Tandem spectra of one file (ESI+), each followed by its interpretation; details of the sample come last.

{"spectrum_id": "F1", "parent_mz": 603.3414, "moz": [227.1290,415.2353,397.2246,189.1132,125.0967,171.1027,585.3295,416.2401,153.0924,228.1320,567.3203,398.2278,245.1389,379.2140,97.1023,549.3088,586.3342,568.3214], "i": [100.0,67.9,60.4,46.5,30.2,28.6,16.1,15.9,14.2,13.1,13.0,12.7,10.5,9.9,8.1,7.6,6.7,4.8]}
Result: Tentative composition C30H51O12+. RT = 349 s.
Peak assignments: 97.1023 = C7H13+; 125.0967 = C8H13O+; 153.0924 = C9H13O2+; 171.1027 = C9H15O3+; 189.1132 = C9H17O4+; 227.1290 = C12H19O4+; 245.1389 = C12H21O5+; 379.2140 = C21H31O6+; 397.2246 = C21H33O7+; 415.2353 = C21H35O8+; 549.3088 = C30H45O9+; 567.3203 = C30H47O10+; 585.3295 = C30H49O11+

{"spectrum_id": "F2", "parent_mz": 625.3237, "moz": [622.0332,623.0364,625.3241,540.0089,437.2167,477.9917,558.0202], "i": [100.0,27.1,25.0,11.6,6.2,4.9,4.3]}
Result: Tentative composition C30H50NaO12+. This scan alone may not settle the call. Much of the strong signal is not assigned to this ion. RT = 350 s

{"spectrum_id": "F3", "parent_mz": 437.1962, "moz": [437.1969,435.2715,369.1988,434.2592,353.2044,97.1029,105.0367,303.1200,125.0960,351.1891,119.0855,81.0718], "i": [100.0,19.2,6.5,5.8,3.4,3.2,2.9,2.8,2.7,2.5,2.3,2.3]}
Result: Tentative composition C24H30NaO6+. This scan alone may not settle the call. RT = 350 s

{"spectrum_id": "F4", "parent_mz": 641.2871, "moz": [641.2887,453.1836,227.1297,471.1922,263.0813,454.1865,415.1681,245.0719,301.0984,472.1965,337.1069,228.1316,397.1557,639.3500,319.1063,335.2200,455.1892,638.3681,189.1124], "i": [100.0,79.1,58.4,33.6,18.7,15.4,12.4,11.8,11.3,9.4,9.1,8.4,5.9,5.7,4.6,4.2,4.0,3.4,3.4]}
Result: Tentative formulas, best first: C37H41N2O8+ (score 0.14, explains 90%). RT = 350 s

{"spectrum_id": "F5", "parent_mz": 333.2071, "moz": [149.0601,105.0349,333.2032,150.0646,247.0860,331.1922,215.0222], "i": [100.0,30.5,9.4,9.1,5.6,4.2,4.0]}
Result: Tentative composition C18H30NaO4+. This ion alone may not settle the call. Confidence 0.89. RT = 356 s.
Peak assignments: 105.0349 = C7H5O+; 149.0601 = C9H9O2+; 333.2032 = C18H30NaO4+ precursor

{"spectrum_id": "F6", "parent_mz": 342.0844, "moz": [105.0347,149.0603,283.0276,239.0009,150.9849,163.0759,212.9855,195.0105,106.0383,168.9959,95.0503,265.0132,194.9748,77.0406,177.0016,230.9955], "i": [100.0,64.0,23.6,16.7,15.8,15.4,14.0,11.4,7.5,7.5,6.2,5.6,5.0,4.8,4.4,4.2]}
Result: Tentative formulas, best first: C13H17N3O6P+ (score 0.10, explains 91%). RT = 361 s

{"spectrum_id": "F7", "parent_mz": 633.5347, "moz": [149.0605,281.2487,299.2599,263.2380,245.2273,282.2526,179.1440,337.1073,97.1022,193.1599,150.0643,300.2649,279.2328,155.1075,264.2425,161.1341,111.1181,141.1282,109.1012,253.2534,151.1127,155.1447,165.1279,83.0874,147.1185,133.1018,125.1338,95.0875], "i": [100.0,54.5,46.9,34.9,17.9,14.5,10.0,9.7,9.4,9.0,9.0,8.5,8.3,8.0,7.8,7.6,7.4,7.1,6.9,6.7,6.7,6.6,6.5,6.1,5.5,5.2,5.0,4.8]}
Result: Tentative composition C36H73O8+. This scan alone may not settle the call. Confidence 0.88. RT = 366 s.
Peak assignments: 83.0874 = C6H11+; 95.0875 = C7H11+; 97.1022 = C7H13+; 109.1012 = C8H13+; 111.1181 = C8H15+; 125.1338 = C9H17+; 133.1018 = C10H13+; 141.1282 = C9H17O+; 147.1185 = C11H15+; 149.0605 = C9H9O2+; 151.1127 = C10H15O+; 155.1075 = C9H15O2+; 155.1447 = C10H19O+; 161.1341 = C12H17+; 165.1279 = C11H17O+; 179.1440 = C12H19O+; 193.1599 = C13H21O+; 245.2273 = C18H29+; 253.2534 = C17H33O+; 263.2380 = C18H31O+; 279.2328 = C18H31O2+; 281.2487 = C18H33O2+; 299.2599 = C18H35O3+

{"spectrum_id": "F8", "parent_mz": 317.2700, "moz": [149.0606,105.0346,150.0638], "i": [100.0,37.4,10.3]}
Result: Likely formula C18H36O4 ([M+H]+, ion C18H37O4+). RT = 368 s

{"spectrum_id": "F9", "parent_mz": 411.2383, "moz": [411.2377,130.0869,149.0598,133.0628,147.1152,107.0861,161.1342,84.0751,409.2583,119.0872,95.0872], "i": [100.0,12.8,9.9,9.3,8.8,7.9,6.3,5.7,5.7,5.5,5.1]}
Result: The ion is C20H36NaO7+. This ion alone may not settle the call. Confidence 0.91. RT = 371 s.
Peak assignments: 95.0872 = C7H11+; 107.0861 = C8H11+; 119.0872 = C9H11+; 133.0628 = C7H10NaO+; 149.0598 = C9H9O2+; 161.1342 = C12H17+; 411.2377 = C20H36NaO7+ precursor

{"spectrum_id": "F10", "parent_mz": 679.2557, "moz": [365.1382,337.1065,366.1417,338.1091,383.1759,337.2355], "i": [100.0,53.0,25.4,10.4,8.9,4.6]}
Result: Likely formula C19H20O5 ([2M+Na]+, ion C38H40NaO10+). This ion alone may not settle the call. Confidence 0.72. RT = 371 s

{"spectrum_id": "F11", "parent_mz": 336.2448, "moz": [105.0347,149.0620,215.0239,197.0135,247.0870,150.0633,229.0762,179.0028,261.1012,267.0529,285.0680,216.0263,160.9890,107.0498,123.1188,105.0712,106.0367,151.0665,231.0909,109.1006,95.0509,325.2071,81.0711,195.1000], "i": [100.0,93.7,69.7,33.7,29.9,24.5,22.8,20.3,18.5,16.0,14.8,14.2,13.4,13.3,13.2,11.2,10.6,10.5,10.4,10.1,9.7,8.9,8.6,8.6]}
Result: By mass alone: 123.1188 C9H15+, 81.0711 C6H9+. RT = 375 s

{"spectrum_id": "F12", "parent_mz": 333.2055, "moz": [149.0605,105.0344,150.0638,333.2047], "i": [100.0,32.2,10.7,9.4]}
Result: Likely formula C18H30O4 ([M+Na]+, ion C18H30NaO4+). This ion alone may not settle the call. Confidence 0.83. RT = 380 s.
Peak assignments: 105.0344 = C7H5O+; 149.0605 = C9H9O2+; 333.2047 = C18H30NaO4+ precursor

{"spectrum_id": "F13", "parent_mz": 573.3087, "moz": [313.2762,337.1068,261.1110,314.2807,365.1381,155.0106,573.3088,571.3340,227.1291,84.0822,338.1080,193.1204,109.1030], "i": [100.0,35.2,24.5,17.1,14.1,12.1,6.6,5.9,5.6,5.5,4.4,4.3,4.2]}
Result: A weak lead: LPI 16:0, C25H49O12P, [M+H]+. Confidence 0.57. RT = 382 s.
Peak assignments: 109.1030 = C8H13+; 155.0106 = C3H8O5P+; 227.1291 = C12H19O4+; 313.2762 = C19H37O3+; 573.3088 = C25H50O12P+ precursor

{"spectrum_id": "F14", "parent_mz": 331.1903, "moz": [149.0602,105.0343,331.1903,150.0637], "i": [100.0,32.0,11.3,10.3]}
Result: Tentatively 2-(2-heptoxyethoxy)ethyl benzoate, CCCCCCCOCCOCCOC(=O)c1ccccc1 (C18H28O4, [M+Na]+). Confidence 0.58. RT = 387 s.
Ranked candidates for C18H28O4 [M+Na]+: 2-(2-heptoxyethoxy)ethyl benzoate, CCCCCCCOCCOCCOC(=O)c1ccccc1: 58%; other: 42%
Peak assignments: 105.0343 = C7H5O+; 149.0602 = C9H9O2+; 331.1903 = C18H28NaO4+ precursor

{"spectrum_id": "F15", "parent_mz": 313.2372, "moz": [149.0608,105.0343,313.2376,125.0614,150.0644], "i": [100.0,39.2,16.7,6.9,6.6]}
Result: Tentative formulas, best first: C18H33O4+ (score 0.69, explains 74%). Top candidate: [M+H]+ of C18H32O4. Assuming C18H33O4+: fragments: 149.0608 C9H9O2+, 125.0614 C7H9O2+, 105.0343 C7H5O+. RT = 393 s

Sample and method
Organism or sample type: Homo sapiens
Acquired on: maXis
Preparation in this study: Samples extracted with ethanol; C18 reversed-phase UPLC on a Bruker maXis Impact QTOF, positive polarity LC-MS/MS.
Sample: material: feces; method: C18 RP-UPLC maXis Impact positive mode; clinical group: healthy late preterm infant
Tags: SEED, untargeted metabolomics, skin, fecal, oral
